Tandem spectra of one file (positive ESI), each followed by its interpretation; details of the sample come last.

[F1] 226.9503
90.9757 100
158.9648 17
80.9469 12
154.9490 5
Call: Likely inorganic or metal-containing ion. Confidence 0.80. tR 64 s.

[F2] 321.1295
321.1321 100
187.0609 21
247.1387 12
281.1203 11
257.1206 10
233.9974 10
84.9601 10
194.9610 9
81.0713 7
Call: Ion formula probably C15H22NaO6+. This scan alone may not settle the call. tR 181 s.

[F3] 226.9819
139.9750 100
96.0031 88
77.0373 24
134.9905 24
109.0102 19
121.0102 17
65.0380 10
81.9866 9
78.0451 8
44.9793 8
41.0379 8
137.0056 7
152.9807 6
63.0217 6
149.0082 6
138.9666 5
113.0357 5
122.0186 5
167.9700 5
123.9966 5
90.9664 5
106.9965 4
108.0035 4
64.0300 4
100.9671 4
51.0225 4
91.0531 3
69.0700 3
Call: Fragment formulas: 137.0056 C7H5OS+, 121.0102 C7H5S+, 109.0102 C6H5S+, 65.0380 C5H5+, 63.0217 C5H3+, 44.9793 CHS+. C9H7O3S2+; most likely C9H6O3S2 as [M+H]+. No structure assigned. Confidence 0.86. tR 197 s.
Structure candidates for C9H6O3S2 [M+H]+, most likely first: 0.17 Methyl troposulfenin, CSc1cccc(=O)c2c(=O)osc12; 0.83 other

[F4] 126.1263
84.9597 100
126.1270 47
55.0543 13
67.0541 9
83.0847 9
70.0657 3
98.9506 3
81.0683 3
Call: Fragment formulas: 83.0847 C6H11+, 67.0541 C5H7+, 55.0543 C4H7+. Ion formula probably C8H16N+. Some main peaks are unassigned, so the spectrum may be mixed. tR 207 s.

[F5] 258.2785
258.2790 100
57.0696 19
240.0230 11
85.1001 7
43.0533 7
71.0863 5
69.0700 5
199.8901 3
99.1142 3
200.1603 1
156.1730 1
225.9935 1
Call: Assigned ions: 85.1001 C6H13+, 71.0863 C5H11+, 69.0700 C5H9+, 57.0696 C4H9+, 43.0533 C3H7+. Ion formula probably C16H36NO+. Confidence 0.83. tR 211 s.

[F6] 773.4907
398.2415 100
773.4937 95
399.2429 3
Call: [2M+Na]+ of C21H33N3O3; best candidate, uncertain: CC(C)(C)C(=O)Nc1cc(NC(=O)C(C)(C)C)cc(NC(=O)C(C)(C)C)c1. This ion alone may not settle the call. Confidence 0.63. tR 284 s.

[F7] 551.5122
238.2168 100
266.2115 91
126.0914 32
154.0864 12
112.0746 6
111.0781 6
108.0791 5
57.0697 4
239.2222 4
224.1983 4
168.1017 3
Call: Tentative formulas, best first: C34H67N2O3+ (77% of fragment height). If right, neutral C34H66N2O3, [M+H]+. If C34H67N2O3+: peaks explained: 266.2115 C16H28NO2+, 238.2168 C15H28NO+, 126.0914 C7H12NO+. tR 312 s.

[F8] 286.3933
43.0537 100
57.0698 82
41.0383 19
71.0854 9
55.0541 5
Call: By mass alone: 57.0698 C4H9+, 43.0537 C3H7+, 41.0383 C3H5+. tR 315 s.

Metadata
Sample origin: Phaeobacter piscinae
Acquired on: 6540 Q-TOF LC/MS
Sample: genotype: wild type; genome: PRJNA266107; strain: S26; time: 72 h
Title: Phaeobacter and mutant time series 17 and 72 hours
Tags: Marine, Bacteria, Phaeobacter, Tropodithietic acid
